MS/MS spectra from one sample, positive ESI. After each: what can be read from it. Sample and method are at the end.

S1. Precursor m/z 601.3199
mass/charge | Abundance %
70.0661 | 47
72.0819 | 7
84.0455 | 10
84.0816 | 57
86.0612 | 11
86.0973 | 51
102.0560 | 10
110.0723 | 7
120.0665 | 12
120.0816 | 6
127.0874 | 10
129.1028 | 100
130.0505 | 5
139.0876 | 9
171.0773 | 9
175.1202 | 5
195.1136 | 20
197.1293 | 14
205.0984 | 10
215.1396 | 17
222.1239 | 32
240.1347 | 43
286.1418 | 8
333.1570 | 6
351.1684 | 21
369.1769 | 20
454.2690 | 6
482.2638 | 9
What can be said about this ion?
Assigned ions: 129.1028 C6H13N2O+, 86.0973 C5H12N+, 84.0816 C5H10N+, 70.0661 C4H8N+. C26H45N6O10+; most likely C26H44N6O10 as [M+H]+. No structure assigned. Class: Polypeptides. Estimated probability 0.88. Retention time: 1.5 min.
Possible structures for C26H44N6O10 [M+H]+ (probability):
CCC(C)C(NC(=O)C(CCC(=O)O)NC(=O)C(CCCCN)NC(=O)C1CCC(=O)N1)C(=O)NC(C(=O)O)C(C)O (in silico) 0.12
not listed 0.88

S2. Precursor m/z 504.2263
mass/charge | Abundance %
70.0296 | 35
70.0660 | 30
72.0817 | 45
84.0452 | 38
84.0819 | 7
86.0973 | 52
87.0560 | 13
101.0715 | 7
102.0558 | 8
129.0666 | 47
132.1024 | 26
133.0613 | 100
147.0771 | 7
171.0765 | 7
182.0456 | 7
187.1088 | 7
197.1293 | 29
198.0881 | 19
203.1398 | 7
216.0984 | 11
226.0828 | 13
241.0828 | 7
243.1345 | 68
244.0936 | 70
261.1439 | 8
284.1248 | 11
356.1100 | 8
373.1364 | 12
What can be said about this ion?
Low-mass fragments fit 132.1024 C6H14NO2+, 129.0666 C5H9N2O2+, 87.0560 C3H7N2O+, 86.0973 C5H12N+, 84.0452 C4H6NO+. Commonly read as 86.0973 (leucine or isoleucine immonium), 84.0452 (glutamate or glutamine fragment), though other structures fit. Retention time: 2.3 min.

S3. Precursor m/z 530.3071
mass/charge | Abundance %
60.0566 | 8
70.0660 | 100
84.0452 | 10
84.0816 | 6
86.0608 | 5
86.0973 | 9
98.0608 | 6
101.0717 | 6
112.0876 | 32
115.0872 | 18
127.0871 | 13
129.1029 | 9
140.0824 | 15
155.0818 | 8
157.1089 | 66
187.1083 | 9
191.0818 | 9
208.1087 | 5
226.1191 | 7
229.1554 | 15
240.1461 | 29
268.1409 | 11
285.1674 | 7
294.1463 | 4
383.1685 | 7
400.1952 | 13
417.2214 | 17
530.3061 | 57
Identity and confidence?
Low-mass fragments fit 157.1089 C6H13N4O+, 140.0824 C6H10N3O+, 127.0871 C6H11N2O+, 115.0872 C5H11N2O+, 112.0876 C5H10N3+. Retention time: 0.9 min.

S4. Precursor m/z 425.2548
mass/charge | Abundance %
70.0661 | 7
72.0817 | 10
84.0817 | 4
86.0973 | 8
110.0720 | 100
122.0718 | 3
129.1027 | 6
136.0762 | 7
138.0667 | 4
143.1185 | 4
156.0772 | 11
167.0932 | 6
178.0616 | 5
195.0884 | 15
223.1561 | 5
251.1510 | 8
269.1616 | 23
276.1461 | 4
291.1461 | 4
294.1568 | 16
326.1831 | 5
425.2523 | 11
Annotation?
Low-mass fragments fit 167.0932 C7H11N4O+, 156.0772 C6H10N3O2+, 136.0762 C8H10NO+, 129.1027 C6H13N2O+, 110.0720 C5H8N3+. Commonly read as 110.0720 (histidine immonium), though other structures fit. Retention time: 1.1 min.

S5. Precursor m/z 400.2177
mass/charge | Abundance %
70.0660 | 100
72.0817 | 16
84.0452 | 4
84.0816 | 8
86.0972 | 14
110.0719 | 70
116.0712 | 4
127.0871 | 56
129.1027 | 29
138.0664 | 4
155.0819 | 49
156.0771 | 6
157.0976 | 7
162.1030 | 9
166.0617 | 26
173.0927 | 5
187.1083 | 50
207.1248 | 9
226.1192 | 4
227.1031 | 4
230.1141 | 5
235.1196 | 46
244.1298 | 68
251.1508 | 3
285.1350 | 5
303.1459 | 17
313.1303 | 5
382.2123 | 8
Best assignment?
Low-mass fragments fit 155.0819 C7H11N2O2+, 129.1027 C6H13N2O+, 127.0871 C6H11N2O+, 110.0719 C5H8N3+, 86.0972 C5H12N+. Commonly read as 110.0719 (histidine immonium), though other structures fit. Retention time: 1.3 min.

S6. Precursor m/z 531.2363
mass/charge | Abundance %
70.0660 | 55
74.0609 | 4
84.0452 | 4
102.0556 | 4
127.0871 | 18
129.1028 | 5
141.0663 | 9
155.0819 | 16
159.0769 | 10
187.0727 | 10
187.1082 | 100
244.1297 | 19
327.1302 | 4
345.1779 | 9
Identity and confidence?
Low-mass fragments fit 159.0769 C6H11N2O3+, 155.0819 C7H11N2O2+, 141.0663 C6H9N2O2+, 127.0871 C6H11N2O+. Retention time: 1.0 min.

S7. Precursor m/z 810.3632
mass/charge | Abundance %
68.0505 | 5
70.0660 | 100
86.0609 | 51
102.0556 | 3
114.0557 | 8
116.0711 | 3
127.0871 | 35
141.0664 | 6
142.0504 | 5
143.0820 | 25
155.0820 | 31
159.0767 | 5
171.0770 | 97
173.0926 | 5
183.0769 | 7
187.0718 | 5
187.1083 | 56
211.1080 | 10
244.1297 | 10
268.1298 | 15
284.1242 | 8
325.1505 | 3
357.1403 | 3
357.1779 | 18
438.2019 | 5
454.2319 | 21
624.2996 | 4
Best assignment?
Fragments: 187.1083 C8H15N2O3+, 171.0770 C7H11N2O3+, 70.0660 C4H8N+. C34H52N9O14+; most likely C34H51N9O14 as [M+H]+. No structure assigned. Class: Polypeptides. Estimated probability 0.88. Retention time: 1.5 min.

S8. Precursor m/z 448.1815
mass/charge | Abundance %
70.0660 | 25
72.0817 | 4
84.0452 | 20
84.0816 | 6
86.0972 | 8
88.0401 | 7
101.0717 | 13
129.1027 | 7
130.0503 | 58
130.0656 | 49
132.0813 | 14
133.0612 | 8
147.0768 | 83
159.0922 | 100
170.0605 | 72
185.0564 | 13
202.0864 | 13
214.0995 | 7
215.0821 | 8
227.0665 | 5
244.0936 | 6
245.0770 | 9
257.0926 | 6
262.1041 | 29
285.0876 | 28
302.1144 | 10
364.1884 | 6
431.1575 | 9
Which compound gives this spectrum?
Low-mass fragments fit 159.0922 C10H11N2+, 147.0768 C5H11N2O3+, 130.0656 C9H8N+, 130.0503 C5H8NO3+, 84.0452 C4H6NO+. Commonly read as 159.0922 (tryptophan immonium), 130.0656 (indole methylene), 84.0452 (glutamate or glutamine fragment), though other structures fit. Retention time: 1.5 min.

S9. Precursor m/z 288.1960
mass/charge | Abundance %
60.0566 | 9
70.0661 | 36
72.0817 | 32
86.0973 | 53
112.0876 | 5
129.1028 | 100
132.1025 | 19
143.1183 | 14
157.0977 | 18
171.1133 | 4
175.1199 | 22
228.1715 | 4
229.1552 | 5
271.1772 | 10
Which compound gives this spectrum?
Low-mass fragments fit 132.1025 C6H14NO2+, 86.0973 C5H12N+. Commonly read as 86.0973 (leucine or isoleucine immonium), though other structures fit. Retention time: 1.9 min.

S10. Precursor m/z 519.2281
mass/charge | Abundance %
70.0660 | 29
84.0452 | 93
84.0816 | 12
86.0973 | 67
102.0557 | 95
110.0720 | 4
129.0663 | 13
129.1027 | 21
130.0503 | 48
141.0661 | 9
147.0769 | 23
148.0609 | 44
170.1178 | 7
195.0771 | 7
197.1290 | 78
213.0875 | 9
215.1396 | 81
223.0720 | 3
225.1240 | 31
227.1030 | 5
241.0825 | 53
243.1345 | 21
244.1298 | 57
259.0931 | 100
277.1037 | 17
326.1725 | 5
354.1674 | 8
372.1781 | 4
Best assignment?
Low-mass fragments fit 148.0609 C5H10NO4+, 130.0503 C5H8NO3+, 102.0557 C4H8NO2+, 86.0973 C5H12N+, 84.0452 C4H6NO+. Commonly read as 86.0973 (leucine or isoleucine immonium), 84.0452 (glutamate or glutamine fragment), though other structures fit. Retention time: 1.2 min.

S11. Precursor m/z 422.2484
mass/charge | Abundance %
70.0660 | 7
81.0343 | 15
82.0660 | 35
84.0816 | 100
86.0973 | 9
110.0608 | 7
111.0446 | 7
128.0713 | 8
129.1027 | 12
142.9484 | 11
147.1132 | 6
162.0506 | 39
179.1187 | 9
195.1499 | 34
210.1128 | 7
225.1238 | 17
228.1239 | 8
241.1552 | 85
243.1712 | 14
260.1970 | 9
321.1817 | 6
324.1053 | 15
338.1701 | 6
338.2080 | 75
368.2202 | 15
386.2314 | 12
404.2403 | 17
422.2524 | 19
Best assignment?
Low-mass fragments fit 129.1027 C6H13N2O+, 128.0713 C6H10NO2+, 84.0816 C5H10N+, 82.0660 C5H8N+, 81.0343 C5H5O+. Commonly read as 84.0816 (lysine or pipecolate immonium), though other structures fit. Retention time: 0.8 min.

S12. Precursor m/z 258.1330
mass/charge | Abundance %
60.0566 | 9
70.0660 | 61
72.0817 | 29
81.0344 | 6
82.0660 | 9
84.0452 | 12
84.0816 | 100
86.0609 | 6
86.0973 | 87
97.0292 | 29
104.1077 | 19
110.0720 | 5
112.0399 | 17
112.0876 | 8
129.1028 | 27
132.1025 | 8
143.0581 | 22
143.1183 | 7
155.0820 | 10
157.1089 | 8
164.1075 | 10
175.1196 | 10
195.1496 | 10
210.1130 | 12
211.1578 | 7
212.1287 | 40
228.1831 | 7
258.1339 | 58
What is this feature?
Losses from the precursor: CH2O2 to 212.1287. Low-mass fragments fit 129.1028 C6H13N2O+, 104.1077 C5H14NO+, 97.0292 C5H5O2+, 86.0973 C5H12N+, 84.0816 C5H10N+. Commonly read as 104.1077 (choline), 86.0973 (leucine or isoleucine immonium), 84.0816 (lysine or pipecolate immonium), though other structures fit. Retention time: 1.0 min.

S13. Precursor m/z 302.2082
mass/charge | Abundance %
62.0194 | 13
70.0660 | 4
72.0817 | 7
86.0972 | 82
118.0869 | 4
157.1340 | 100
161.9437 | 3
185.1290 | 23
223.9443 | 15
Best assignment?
[M+H]+ of C14H27N3O4; a weak lead is Ala-Ile-Val, CCC(C)C(NC(=O)C(C)N)C(=O)NC(C(=O)O)C(C)C or something close to it. Estimated probability 0.58. Retention time: 1.9 min.
Possible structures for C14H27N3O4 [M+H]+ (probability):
Ala-Ile-Val, CCC(C)C(NC(=O)C(C)N)C(=O)NC(C(=O)O)C(C)C 0.58
Ala-Leu-Val, CC(C)CC(NC(=O)C(C)N)C(=O)NC(C(=O)O)C(C)C 0.06
not listed 0.36

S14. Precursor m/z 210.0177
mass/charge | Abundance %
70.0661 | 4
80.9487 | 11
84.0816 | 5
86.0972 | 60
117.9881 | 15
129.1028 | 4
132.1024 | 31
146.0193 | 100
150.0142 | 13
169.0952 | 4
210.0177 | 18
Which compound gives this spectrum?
No annotation. Retention time: 0.6 min.

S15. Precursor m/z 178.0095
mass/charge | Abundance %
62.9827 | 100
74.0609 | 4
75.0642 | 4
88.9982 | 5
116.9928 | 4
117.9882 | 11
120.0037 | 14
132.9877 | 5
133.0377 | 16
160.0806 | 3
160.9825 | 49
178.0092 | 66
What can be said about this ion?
Reads as inorganic or metal-containing ion. This scan alone may not settle the call. Estimated probability 0.78. Retention time: 0.6 min.

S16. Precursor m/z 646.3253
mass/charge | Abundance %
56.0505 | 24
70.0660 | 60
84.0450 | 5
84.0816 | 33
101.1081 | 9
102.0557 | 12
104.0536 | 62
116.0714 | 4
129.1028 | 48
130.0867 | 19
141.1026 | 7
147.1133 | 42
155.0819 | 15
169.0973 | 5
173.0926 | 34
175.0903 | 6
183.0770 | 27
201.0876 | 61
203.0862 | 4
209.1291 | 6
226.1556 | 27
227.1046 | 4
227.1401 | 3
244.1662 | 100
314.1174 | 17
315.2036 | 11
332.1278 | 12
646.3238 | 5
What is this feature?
Fragment formulas: 244.1662 C11H22N3O3+, 201.0876 C8H13N2O4+, 104.0536 C4H10NS+, 70.0660 C4H8N+. Likely CSCCC(NC(=O)C(C)NC(=O)C(N)CCC(=O)O)C(=O)NC(C)C(=O)N1CCCC1C(=O)NC(CCCCN)C(=O)O or a close isomer (C27H47N7O9S, [M+H]+). Class: Polypeptides. Estimated probability 0.73. Retention time: 1.0 min.
Possible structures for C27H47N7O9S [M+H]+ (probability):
CSCCC(NC(=O)C(C)NC(=O)C(N)CCC(=O)O)C(=O)NC(C)C(=O)N1CCCC1C(=O)NC(CCCCN)C(=O)O 0.73
not listed 0.27

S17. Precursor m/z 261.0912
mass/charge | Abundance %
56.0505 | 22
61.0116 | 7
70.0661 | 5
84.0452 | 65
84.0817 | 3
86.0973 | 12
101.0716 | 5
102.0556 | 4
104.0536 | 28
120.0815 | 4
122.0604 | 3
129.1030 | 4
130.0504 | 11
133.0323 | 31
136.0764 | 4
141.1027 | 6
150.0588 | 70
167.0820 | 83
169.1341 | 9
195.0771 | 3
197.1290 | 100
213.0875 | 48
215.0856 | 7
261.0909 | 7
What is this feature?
Losses from the precursor: CH4S to 213.0875. Assigned ions: 197.1290 C10H17N2O2+, 167.0820 C8H11N2O2+, 150.0588 C5H12NO2S+. Likely PyroGlu-Met, CSCCC(NC(=O)C1CCC(=O)N1)C(=O)O or a close isomer (C10H16N2O4S, [M+H]+). Class: Carboxylic acids and derivatives. Estimated probability 0.76. Retention time: 2.2 min.
Possible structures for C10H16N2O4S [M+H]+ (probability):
PyroGlu-Met, CSCCC(NC(=O)C1CCC(=O)N1)C(=O)O 0.76
not listed 0.24

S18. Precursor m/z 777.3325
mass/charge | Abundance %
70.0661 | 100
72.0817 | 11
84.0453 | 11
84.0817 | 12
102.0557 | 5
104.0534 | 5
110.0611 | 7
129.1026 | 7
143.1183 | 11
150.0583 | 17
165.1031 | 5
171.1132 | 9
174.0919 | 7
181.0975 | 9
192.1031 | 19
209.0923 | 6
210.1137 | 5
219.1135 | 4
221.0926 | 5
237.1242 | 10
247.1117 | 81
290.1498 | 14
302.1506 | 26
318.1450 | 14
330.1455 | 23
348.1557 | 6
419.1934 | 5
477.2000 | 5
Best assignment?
Low-mass fragments fit 171.1132 C8H15N2O2+, 143.1183 C7H15N2O+, 129.1026 C6H13N2O+. Retention time: 1.8 min.

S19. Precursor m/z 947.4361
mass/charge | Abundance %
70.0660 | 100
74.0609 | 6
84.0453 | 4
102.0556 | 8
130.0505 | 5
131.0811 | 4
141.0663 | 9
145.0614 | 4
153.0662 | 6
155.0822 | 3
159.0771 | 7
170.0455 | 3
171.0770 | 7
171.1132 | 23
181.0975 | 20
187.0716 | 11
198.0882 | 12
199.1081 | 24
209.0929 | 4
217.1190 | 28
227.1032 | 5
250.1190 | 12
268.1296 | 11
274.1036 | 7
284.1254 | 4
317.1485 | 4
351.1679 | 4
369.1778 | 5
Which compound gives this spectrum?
Fragment formulas: 217.1190 C9H17N2O4+, 199.1081 C9H15N2O3+, 70.0660 C4H8N+. Tentative composition C38H63N10O18+. Estimated probability 0.78. Retention time: 1.4 min.

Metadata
Source: Akkermansia muciniphila
MS platform: Q Exactive
Run details: extract: methanol-water 1:1; time: 6 h; method: C18 reverse phase, positive ESI, Q Exactive; treatment: chemical mixture added; strain: ATCC BAA-835
Title: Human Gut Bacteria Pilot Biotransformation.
Keywords: biotransformation, hamburger
